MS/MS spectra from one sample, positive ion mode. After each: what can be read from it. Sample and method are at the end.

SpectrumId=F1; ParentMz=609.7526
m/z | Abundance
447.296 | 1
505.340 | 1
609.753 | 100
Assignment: Reads as inorganic or metal-containing ion. This scan alone may not settle the call. RT 10.5 min.

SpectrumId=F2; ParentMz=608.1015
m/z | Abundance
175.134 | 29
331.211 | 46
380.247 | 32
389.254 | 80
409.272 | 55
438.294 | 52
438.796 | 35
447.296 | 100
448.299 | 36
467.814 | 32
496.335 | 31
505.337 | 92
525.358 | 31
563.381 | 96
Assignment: Reads as inorganic or metal-containing ion. This scan alone may not settle the call. RT 10.5 min.

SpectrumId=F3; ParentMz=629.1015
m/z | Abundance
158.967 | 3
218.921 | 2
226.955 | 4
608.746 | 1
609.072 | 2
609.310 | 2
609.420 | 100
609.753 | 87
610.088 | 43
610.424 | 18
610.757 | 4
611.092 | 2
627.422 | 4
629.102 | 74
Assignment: Reads as inorganic or metal-containing ion. This scan alone may not settle the call. RT 10.5 min.

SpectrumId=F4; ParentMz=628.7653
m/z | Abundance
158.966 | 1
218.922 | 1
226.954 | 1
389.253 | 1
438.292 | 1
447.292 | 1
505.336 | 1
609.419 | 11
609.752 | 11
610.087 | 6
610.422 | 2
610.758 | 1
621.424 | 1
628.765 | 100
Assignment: Reads as inorganic or metal-containing ion. This scan alone may not settle the call. RT 10.6 min.

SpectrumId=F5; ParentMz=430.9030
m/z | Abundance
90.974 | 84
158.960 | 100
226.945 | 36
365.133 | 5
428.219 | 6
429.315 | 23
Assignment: Reads as inorganic or metal-containing ion. RT 10.6 min.

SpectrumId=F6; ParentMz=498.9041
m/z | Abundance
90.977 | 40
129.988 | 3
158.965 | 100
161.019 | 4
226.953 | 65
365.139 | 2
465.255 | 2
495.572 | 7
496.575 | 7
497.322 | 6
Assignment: Likely salt cluster ion: C7H3O10F6Na6+. RT 11.1 min.

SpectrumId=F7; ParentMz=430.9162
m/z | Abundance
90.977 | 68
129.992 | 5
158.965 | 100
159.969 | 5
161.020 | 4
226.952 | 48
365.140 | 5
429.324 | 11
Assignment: Reads as inorganic or metal-containing ion. RT 11.2 min.

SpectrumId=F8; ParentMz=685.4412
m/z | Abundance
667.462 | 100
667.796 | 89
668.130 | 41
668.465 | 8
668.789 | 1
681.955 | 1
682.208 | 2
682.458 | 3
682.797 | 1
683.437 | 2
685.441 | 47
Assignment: Tentative composition C42H63NaO4P+. This ion alone may not settle the call. Much of the strong signal is not assigned to this ion. RT 11.3 min.

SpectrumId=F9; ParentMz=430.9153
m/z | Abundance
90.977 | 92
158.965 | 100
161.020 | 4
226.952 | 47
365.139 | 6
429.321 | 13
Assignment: Reads as inorganic or metal-containing ion. RT 11.7 min.

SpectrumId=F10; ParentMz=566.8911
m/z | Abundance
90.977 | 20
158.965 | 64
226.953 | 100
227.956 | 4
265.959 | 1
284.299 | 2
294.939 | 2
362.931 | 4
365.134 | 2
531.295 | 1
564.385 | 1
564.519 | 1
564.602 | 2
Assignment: Reads as inorganic or metal-containing ion. RT 11.8 min.

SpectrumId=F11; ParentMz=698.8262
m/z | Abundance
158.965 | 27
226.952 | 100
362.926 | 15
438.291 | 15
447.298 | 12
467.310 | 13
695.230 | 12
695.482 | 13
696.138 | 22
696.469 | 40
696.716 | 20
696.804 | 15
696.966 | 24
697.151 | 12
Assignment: Reads as inorganic or metal-containing ion. This scan alone may not settle the call. RT 11.8 min.

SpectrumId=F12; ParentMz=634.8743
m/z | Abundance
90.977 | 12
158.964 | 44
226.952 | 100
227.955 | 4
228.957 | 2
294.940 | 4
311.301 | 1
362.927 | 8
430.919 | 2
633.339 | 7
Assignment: Reads as inorganic or metal-containing ion. RT 12.1 min.

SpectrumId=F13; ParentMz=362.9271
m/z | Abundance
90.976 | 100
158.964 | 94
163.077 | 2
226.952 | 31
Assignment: Reads as inorganic or metal-containing ion. RT 12.2 min.

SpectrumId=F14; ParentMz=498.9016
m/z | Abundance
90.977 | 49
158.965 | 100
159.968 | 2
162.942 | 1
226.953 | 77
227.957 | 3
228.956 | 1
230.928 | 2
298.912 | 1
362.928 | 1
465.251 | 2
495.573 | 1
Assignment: Likely salt cluster ion: C7H3O10F6Na6+. RT 12.2 min.

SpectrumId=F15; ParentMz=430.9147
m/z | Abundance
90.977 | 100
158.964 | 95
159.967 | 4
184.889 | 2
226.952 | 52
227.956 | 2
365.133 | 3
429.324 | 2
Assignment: Reads as inorganic or metal-containing ion. RT 12.2 min.

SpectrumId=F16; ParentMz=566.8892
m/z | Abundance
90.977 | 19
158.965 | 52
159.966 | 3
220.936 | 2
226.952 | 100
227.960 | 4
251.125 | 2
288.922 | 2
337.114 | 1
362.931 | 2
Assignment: Reads as inorganic or metal-containing ion. RT 12.2 min.

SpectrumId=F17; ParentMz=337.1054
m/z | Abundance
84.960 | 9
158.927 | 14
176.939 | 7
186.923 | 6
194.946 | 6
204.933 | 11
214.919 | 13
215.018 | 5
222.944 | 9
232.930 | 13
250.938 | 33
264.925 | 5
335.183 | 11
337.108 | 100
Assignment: Tentative composition C18H18NaO5+. This ion alone may not settle the call. RT 12.3 min.

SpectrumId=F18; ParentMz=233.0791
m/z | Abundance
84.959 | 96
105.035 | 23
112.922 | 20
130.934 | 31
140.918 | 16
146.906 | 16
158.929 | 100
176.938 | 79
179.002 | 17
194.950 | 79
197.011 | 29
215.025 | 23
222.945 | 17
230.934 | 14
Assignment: Reads as inorganic or metal-containing ion. RT 12.3 min.

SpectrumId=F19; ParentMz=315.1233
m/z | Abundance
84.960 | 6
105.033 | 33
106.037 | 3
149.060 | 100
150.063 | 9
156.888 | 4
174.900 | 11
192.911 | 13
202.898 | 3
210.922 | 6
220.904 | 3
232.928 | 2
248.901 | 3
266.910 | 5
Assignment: Tentatively Diethylene glycol dibenzoate, O=C(OCCOCCOC(=O)c1ccccc1)c1ccccc1 (C18H18O5, [M+H]+). This scan alone may not settle the call. RT 12.4 min.
Annotated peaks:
m/z 149.060 C9H9O2+
m/z 105.033 C7H5O+
Structure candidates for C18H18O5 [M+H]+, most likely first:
Diethylene glycol dibenzoate, O=C(OCCOCCOC(=O)c1ccccc1)c1ccccc1, p=0.56
other, p=0.44

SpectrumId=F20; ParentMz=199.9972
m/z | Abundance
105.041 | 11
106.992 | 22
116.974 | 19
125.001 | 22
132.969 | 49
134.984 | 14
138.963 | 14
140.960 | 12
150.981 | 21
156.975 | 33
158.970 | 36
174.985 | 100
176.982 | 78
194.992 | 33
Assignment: Reads as inorganic or metal-containing ion. RT 12.5 min.

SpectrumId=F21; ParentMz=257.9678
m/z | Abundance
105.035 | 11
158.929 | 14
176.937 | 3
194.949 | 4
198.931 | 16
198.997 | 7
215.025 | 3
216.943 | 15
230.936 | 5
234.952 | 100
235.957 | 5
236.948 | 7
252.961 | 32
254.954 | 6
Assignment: Reads as inorganic or metal-containing ion. RT 12.5 min.

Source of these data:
Species: Homo sapiens
Acquired on: impact
Study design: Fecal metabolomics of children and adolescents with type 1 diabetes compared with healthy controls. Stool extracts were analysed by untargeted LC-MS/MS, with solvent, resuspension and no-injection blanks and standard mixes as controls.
Run details: material: feces; method: C18 reverse phase, positive ESI, Bruker Maxis Impact; extract: methanol-water (1:1); clinical group: type 1 diabetes
Study: SEED Grants - - Fecal
